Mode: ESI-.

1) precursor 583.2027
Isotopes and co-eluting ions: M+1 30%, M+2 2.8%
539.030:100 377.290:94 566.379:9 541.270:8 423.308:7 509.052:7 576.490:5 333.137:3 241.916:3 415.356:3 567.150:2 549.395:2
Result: Tentative composition C27H35O14-. Much of the strong signal is not assigned to this ion. tR 2007 s. Energy setting: 35.

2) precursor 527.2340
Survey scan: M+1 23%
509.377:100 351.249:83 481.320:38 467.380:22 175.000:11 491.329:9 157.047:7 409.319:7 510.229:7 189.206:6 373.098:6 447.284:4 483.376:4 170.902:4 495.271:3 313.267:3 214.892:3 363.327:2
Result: Tentative composition C22H39O14-. This scan alone may not settle the call. Much of the strong signal is not assigned to this ion. tR 2018 s. Energy setting: 35.

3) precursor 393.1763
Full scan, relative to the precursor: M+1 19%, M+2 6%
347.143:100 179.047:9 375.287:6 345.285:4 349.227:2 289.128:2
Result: Tentative composition C17H29O10-. This scan alone may not settle the call. Much of the strong signal is not assigned to this ion. tR 1953 s. Energy setting: 35.

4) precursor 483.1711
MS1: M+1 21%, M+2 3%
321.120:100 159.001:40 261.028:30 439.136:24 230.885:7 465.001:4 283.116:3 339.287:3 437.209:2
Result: Tentative composition C19H31O14-. tR 1956 s. Energy setting: 35.
Peaks: 321.120 C13H21O9-

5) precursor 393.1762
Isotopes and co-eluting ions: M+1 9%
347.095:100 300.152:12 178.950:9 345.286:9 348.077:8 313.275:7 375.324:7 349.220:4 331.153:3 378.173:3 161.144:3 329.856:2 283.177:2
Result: Tentative composition C17H29O10-. This scan alone may not settle the call. Much of the strong signal is not assigned to this ion. tR 1957 s. Energy setting: 35.

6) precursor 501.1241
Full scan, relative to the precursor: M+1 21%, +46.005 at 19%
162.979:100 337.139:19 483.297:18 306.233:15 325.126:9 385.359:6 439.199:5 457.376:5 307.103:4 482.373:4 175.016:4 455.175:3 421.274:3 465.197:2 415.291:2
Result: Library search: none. Ranked ion formulas (unconfirmed): C15H26N4O13P- (score 0.21, explains 42%). tR 1931 s. Energy setting: 35.

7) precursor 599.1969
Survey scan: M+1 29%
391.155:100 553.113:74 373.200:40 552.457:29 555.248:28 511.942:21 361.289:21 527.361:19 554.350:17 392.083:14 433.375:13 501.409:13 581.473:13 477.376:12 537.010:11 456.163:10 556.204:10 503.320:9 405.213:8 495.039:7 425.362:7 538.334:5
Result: Tentative composition C27H35O15-. Much of the strong signal is not assigned to this ion. tR 1941 s. Energy setting: 35.

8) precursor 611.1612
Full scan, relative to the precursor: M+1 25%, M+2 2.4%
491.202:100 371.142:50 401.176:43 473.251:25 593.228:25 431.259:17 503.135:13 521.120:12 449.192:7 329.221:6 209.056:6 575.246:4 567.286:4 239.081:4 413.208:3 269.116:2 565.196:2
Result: Tentative composition C27H31O16-. This scan alone may not settle the call. Much of the strong signal is not assigned to this ion. tR 2024 s. Energy setting: 35.

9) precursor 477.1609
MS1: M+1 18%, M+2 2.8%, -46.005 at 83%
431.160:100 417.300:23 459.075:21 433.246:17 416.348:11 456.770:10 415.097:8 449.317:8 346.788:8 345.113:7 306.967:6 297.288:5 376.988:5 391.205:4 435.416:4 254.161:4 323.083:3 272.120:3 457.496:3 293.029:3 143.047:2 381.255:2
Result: Tentative composition C20H29O13-. tR 1980 s. Energy setting: 35.

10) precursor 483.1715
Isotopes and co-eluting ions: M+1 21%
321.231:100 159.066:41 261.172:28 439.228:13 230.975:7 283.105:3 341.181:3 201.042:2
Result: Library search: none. Ranked ion formulas (unconfirmed): C22H32N2O6PS- (score 0.25, explains 87%). Precursor loses C12H20O10 to 159.066. tR 1958 s. Energy setting: 35.

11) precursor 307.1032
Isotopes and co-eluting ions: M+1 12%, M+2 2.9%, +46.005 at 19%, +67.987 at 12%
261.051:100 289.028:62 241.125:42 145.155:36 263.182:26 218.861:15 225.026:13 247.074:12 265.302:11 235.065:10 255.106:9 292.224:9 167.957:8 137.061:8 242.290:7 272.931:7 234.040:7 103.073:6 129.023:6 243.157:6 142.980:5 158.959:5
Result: Tentative composition C12H19O9-. Much of the strong signal is not assigned to this ion. tR 1974 s. Energy setting: 35.

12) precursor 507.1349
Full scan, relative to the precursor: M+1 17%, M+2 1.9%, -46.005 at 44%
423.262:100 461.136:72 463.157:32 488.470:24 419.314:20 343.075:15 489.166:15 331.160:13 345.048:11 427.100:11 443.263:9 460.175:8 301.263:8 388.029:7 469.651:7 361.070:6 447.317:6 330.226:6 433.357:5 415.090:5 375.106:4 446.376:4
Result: Tentative composition C20H27O15-. Much of the strong signal is not assigned to this ion. tR 1966 s. Energy setting: 35.

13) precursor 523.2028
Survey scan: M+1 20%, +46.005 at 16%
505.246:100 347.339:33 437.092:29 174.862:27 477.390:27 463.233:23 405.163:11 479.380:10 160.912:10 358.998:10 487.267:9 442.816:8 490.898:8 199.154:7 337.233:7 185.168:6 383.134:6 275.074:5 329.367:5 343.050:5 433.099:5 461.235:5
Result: Ion formula C22H35O14-; adduct and structure open. This scan alone may not settle the call. Much of the strong signal is not assigned to this ion. tR 1977 s. Energy setting: 35.

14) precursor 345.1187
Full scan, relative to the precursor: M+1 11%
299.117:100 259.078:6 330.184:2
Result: Ion formula C15H21O9-; adduct and structure open. This scan alone may not settle the call. tR 1998 s. Energy setting: 35.

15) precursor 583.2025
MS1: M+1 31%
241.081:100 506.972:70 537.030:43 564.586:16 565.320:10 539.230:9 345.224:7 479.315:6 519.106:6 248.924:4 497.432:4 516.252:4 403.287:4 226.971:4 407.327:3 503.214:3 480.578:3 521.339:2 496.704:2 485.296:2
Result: Tentative composition C27H35O14-. Much of the strong signal is not assigned to this ion. tR 1982 s. Energy setting: 35.

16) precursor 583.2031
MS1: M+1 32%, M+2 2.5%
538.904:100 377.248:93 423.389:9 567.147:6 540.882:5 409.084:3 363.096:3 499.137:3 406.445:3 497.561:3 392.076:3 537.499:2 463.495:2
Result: Tentative composition C27H35O14-. This scan alone may not settle the call. Much of the strong signal is not assigned to this ion. tR 2010 s. Energy setting: 35.

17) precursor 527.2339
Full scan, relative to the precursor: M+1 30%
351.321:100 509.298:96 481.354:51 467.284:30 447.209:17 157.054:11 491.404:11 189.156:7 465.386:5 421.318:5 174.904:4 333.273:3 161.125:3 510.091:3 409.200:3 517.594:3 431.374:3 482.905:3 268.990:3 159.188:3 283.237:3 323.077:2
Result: Tentative composition C22H39O14-. This scan alone may not settle the call. Much of the strong signal is not assigned to this ion. tR 2019 s. Energy setting: 35.

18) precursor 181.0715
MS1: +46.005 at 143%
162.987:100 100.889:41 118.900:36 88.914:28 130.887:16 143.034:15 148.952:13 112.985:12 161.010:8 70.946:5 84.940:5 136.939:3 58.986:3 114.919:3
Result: Tentative composition C6H13O6-. Much of the strong signal is not assigned to this ion. tR 1937 s. Energy setting: 35.

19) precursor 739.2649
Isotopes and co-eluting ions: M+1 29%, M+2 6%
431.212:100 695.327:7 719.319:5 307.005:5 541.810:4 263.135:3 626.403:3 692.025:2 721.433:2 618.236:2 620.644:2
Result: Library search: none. Ranked ion formulas (unconfirmed): C36H43N4O11S- (score 0.12, explains 46%). tR 1983 s. Energy setting: 35.

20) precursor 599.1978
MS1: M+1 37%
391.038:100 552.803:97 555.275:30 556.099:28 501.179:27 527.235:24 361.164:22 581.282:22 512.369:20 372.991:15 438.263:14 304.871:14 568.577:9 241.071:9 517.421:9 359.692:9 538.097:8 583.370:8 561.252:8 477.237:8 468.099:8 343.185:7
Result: Tentative composition C27H35O15-. Much of the strong signal is not assigned to this ion. tR 1940 s. Energy setting: 35.

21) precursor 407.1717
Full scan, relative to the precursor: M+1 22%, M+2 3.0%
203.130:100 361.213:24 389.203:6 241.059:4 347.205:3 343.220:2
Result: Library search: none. Formula: undetermined. tR 2014 s. Energy setting: 35.

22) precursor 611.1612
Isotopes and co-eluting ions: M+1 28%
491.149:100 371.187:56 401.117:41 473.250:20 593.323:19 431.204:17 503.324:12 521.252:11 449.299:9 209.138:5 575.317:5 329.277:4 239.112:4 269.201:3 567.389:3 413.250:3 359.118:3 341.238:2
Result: Tentative composition C27H31O16-. This scan alone may not settle the call. Much of the strong signal is not assigned to this ion. tR 2022 s. Energy setting: 35.

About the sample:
Listed for the study as a whole: Petroselinum crispum, blank sample
MS platform: LTQ-FT (Thermo Fisher Scientific)
This injection: treatment: cultivation shelf grown; tissue: root; organism: Petroselinum crispum; cultivar: Paramount
Title: LC-MS analysis of parsley
Repository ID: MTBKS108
